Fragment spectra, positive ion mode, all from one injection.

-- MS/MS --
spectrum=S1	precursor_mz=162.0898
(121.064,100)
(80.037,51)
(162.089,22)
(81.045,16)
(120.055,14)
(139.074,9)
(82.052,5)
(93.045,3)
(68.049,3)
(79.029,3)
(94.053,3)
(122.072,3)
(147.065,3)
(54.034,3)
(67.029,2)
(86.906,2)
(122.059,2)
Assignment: Small ions: 120.055 C6H6N3+. No formula scored well. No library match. Observed at 599 s.

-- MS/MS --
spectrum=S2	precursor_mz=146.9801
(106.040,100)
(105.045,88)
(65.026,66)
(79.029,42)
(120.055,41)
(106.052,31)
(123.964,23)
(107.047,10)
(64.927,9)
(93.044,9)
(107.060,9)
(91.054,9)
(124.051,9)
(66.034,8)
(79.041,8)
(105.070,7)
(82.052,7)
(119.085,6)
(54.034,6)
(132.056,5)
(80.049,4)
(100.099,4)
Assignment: Reads as inorganic or metal-containing ion. A better scan would help confirm this. Estimated probability 0.76. Observed at 593 s.

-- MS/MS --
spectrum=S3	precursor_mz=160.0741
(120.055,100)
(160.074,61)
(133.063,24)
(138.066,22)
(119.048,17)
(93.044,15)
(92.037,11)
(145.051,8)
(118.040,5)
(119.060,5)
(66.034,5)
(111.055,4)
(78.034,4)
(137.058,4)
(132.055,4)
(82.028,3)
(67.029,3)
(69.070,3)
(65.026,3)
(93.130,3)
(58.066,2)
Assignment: Losses from the precursor: HCN to 133.063. Small ions: 145.051 C7H5N4+, 120.055 C6H6N3+, 118.040 C6H4N3+, 93.044 C5H5N2+. No formula scored well. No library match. Observed at 599 s.

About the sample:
Sample origin: Mus musculus
Instrument: Q Exactive
Project: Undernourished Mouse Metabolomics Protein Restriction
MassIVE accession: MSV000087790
